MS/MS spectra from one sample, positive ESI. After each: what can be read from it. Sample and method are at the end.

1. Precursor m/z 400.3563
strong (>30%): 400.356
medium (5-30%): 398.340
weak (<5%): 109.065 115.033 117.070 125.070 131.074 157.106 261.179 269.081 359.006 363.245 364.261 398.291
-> Best ion formula, uncertain: C27H46NO+. This scan alone may not settle the call. tR 4.4 min.

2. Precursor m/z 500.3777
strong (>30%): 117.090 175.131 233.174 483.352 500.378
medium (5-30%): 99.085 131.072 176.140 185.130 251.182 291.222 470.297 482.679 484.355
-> Losses from the precursor: NH3 to 483.352. [M+NH4]+ of C24H50O9; probably PPG (8), CC(O)COC(C)COC(C)COC(C)COC(C)COC(C)COC(C)COC(C)CO or a near isomer. This scan alone may not settle the call. Confidence 0.70. tR 4.4 min.
Candidates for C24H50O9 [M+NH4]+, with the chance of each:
  PPG (8), CC(O)COC(C)COC(C)COC(C)COC(C)COC(C)COC(C)COC(C)CO: 33%
  not listed: 67%

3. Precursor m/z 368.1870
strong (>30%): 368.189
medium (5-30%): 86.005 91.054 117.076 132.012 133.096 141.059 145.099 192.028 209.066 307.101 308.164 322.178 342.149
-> Losses from the precursor: C2H4O2 to 308.164. Best ion formula, uncertain: C19H30NO4S+. This scan alone may not settle the call. tR 4.4 min.

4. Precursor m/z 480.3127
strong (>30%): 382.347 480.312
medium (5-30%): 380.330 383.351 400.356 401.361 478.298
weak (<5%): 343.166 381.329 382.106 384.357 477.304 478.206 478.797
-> Losses from the precursor: SO3 to 400.356. C27H46NO4S+; most likely C27H45NO4S as [M+H]+. No structure assigned. Class: Steroids and steroid derivatives. This scan alone may not settle the call. Confidence 0.74. tR 3.9 min.

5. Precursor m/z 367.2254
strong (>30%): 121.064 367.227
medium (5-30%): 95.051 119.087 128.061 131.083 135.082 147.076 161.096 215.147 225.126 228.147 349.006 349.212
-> The ion is C24H31O3+. This scan alone may not settle the call. tR 4.6 min.

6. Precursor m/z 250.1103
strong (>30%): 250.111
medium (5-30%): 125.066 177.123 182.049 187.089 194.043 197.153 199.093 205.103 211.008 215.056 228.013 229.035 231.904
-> Best ion formula, uncertain: C11H16N5S+. This scan alone may not settle the call. tR 4.0 min.

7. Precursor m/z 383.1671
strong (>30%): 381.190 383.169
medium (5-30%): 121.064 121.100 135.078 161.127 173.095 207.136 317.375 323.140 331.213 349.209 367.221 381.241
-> Losses from the precursor: C6H8O6 to 207.136. Best ion formula, uncertain: C17H28NaO8+. This scan alone may not settle the call. tR 4.6 min.

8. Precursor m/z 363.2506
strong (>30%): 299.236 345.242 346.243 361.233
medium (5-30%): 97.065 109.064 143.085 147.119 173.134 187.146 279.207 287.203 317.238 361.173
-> Best ion formula, uncertain: C20H36NaO4+. tR 4.3 min.

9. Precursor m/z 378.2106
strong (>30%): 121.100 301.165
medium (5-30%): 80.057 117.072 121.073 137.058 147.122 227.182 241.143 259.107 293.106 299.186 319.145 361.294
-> The ion is C17H32NO8+. This scan alone may not settle the call. Confidence 0.90. tR 4.6 min.

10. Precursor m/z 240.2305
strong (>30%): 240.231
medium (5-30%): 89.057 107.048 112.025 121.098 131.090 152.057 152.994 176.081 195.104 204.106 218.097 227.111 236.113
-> Best ion formula, uncertain: C15H30NO+. This scan alone may not settle the call. tR 4.6 min.

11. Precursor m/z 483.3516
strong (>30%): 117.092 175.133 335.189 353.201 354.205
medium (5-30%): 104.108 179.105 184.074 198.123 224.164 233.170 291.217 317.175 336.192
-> Best ion formula, uncertain: C24H51O9+. Much of the strong signal is not assigned to this ion. tR 4.4 min.

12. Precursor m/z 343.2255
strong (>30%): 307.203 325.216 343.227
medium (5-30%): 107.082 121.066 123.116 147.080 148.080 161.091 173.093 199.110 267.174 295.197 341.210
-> Losses from the precursor: 2 H2O to 307.203. Best ion formula, uncertain: C22H31O3+. tR 4.2 min.

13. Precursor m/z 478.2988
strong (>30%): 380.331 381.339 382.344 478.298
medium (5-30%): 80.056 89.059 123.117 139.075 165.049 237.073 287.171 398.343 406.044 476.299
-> Losses from the precursor: SO3 to 398.343. Best ion formula, uncertain: C27H44NO4S+. Confidence 0.58. tR 3.9 min.

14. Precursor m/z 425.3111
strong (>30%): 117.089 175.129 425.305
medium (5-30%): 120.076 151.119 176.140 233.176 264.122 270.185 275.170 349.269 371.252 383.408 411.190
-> Best ion formula, uncertain: C21H45O8+. Much of the strong signal is not assigned to this ion. tR 4.0 min.

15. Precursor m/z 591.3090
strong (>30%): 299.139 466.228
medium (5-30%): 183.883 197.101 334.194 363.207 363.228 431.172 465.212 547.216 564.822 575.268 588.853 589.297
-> Unassigned. tR 4.1 min.

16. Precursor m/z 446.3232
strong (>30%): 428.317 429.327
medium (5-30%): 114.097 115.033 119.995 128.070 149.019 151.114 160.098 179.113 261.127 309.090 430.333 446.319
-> Best ion formula, uncertain: C27H44NO4+. This scan alone may not settle the call. tR 3.9 min.

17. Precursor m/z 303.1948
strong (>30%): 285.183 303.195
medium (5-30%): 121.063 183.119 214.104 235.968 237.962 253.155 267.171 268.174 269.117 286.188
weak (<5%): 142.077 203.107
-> Losses from the precursor: H2O to 285.183. Fragments: 285.183 C19H25O2+, 203.107 C13H15O2+. Best ion formula, uncertain: C19H27O3+. tR 3.8 min.

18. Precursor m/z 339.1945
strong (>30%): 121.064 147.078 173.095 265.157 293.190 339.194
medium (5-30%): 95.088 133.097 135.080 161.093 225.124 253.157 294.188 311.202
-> Losses from the precursor: CH2O2 to 293.190. The ion is C22H27O3+. This scan alone may not settle the call. Confidence 0.96. tR 4.1 min.
Candidates, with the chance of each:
  vamorolone, CC1CC2C3CCC4=CC(=O)C=CC4(C)C3=CCC2(C)C1(O)C(=O)CO as [M+H-H2O]+: 15%
  CC12C=CC(=O)C=C1CCC1C2C=CC2(C)C1CCC21CCC(=O)O1 as [M+H]+: 11%
  CC(=O)C12OC1(C)CC1C3CCC4=CC(=O)C=CC4(C)C3=CCC12C as [M+H]+: 8%
  CC1CC2C3CCC4=CC(=O)C=CC4(C)C3C(O)CC2(C)C1(O)C(=O)CO as [M+H-2H2O]+: 8%
  not listed: 58%

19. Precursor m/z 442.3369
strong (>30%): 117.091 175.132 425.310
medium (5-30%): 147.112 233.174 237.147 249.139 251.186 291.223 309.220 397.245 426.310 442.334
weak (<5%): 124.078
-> Losses from the precursor: NH3 to 425.310. [M+NH4]+ of C21H44O8; a weak lead is PPG (7), CC(O)COC(C)COC(C)COC(C)COC(C)COC(C)COC(C)CO or something close to it. Class: Organooxygen compounds. Confidence 0.55. tR 4.0 min.
Candidates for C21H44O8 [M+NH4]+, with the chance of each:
  PPG (7), CC(O)COC(C)COC(C)COC(C)COC(C)COC(C)COC(C)CO: 22%
  OCCCOCCCOCCCOCCCOCCCOCCCOCCCO: 10%
  CC(O)COCC(C)OCC(C)OCC(C)OCC(C)OCC(C)OCC(C)O: 5%
  not listed: 63%

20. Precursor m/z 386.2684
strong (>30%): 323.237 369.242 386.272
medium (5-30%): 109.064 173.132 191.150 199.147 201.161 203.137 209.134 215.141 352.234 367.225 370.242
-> Losses from the precursor: NH3 to 369.242. Best ion formula, uncertain: C24H36NO3+. Confidence 0.89. tR 4.2 min.

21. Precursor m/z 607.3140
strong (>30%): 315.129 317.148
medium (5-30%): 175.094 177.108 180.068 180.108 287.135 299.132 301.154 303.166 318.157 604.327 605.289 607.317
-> Best ion formula, uncertain: C33H43N4O7+. This scan alone may not settle the call. Confidence 0.62. tR 3.8 min.

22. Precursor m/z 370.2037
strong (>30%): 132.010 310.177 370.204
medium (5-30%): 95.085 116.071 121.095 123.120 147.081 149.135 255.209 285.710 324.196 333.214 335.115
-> Losses from the precursor: CH2O2 to 324.196. Best ion formula, uncertain: C19H32NO4S+. This scan alone may not settle the call. tR 4.7 min.

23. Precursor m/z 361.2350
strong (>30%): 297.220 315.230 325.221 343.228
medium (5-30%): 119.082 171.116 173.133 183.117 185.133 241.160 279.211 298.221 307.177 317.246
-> Losses from the precursor: CO2 to 317.246, CH2O2 to 315.230. Best ion formula, uncertain: C20H34NaO4+. Confidence 0.58. tR 4.7 min.

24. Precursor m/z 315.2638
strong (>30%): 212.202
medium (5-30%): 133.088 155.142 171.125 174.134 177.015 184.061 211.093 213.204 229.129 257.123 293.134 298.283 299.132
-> Best ion formula, uncertain: C17H35N2O3+. This scan alone may not settle the call. Confidence 0.82. tR 4.0 min.

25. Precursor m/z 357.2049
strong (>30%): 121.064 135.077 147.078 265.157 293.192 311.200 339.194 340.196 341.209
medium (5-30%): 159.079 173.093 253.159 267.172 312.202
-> Losses from the precursor: H2O to 339.194, CH2O2 to 311.200. C22H29O4+; most likely C22H28O4 as [M+H]+. No structure assigned. tR 4.1 min.

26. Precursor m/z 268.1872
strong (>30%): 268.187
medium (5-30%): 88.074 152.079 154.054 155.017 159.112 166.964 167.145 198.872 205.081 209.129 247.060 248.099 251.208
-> Best ion formula, uncertain: C13H27NNaO3+. Another ion of the same compound would help confirm this. tR 4.5 min.

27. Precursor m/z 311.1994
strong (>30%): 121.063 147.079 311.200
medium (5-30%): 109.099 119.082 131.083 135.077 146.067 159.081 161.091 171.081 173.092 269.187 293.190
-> Losses from the precursor: C2H2O to 269.187. The ion is C21H27O2+. May be an in-source fragment. tR 4.1 min.

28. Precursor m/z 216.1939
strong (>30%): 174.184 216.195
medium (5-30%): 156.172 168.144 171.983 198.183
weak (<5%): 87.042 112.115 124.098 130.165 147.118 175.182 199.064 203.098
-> Losses from the precursor: H2O to 198.183, C2H2O to 174.184, C2H4O2 to 156.172. tR 4.4 min.

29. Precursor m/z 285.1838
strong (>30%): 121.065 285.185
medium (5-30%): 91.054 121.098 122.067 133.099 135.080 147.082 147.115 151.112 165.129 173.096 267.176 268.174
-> [M+H]+ of C19H24O2, probably Androsta-1,4-Dien-3,17-Dione, CC12C=CC(=O)C=C1CCC1C2CCC2(C)C(=O)CCC12. Class: Steroids and steroid derivatives. Confidence 0.73. tR 4.4 min.
Candidates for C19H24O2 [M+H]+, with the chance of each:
  Androsta-1,4-Dien-3,17-Dione, CC12C=CC(=O)C=C1CCC1C2CCC2(C)C(=O)CCC12: 73%
  CC12CCC3C(CCC4=CC(=O)C=CC43C)C1CC(=O)C2: 10%
  not listed: 17%

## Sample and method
Source: Homo sapiens
Mass spectrometer: maXis impact HD
This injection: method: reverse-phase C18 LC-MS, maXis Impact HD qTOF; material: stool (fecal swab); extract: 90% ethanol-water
Dataset: American Gut Phase 1 - Metabolomics
Keywords: human, stool, fecal, metabolome
